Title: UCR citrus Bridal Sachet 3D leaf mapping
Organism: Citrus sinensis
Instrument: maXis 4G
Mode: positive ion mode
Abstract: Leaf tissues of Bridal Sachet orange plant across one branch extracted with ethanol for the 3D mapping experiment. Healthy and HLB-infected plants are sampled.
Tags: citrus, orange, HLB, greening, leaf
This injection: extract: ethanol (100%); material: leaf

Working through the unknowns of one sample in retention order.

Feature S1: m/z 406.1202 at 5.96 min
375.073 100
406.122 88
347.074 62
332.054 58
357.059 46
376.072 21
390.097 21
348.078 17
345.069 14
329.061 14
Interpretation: Ion C20H21O9+, likely [M+H]+ of C20H20O9; structure open. What was isolated is the M+1 isotope of that ion.

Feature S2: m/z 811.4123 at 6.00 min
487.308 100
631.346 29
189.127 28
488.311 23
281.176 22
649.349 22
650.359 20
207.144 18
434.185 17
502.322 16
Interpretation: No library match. No formula scored well. Neutral losses: C6H12O6 to 631.346, C12H20O10 to 487.308.

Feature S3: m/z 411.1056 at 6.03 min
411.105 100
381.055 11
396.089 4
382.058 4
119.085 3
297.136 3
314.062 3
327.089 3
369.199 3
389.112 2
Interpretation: Best ion formula, uncertain: C20H20NaO8+. This scan alone may not settle the call.

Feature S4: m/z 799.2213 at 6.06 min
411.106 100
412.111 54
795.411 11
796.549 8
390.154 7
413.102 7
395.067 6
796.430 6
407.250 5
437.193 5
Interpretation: The ion is C40H40NaO16+. This scan alone may not settle the call.

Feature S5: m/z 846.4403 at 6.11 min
437.193 100 C26H29O6+
415.209 53 C24H31O6+
119.085 27 C9H11+
438.196 13
416.213 11
135.080 11 C9H11O+
432.236 9 C24H34NO6+
281.136 5 C15H21O5+
120.088 4
417.216 2
Interpretation: Best ion formula, uncertain: C48H64NO12+. Another ion of the same compound would help confirm this.

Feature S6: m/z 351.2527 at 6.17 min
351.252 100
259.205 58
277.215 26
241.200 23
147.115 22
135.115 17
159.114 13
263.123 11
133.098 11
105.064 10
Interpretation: Best ion formula, uncertain: C21H35O4+.

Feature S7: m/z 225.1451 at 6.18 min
81.031 100 C3H6NaO+
137.055 47
126.027 40
139.074 19
183.085 12
200.978 11
138.063 10
93.028 10
163.063 10
167.104 9 C8H16NaO2+
Interpretation: Ion C11H22NaO3+, likely [M+Na]+ of C11H22O3; structure open. Another ion of the same compound would help confirm this.

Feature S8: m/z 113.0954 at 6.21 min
113.095 100 C7H13O+ (precursor)
95.086 50 C7H11+
93.021 16
88.952 7
84.020 6
85.089 5
93.007 4
90.947 4
Interpretation: Ion C7H13O+, likely [M+H]+ of C7H12O; structure open.
Structure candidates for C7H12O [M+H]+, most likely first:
  21% 2-methylcyclohexanone, CC1CCCCC1=O
  9% 4-methylcyclohexanone, CC1CCC(=O)CC1
  5% 4-Heptenal, CCC=CCCC=O
  4% 3-methylcyclohexanone, CC1CCCC(=O)C1
  3% 5-Methyl-5-hexen-2-one, C=C(C)CCC(C)=O
  58% something else
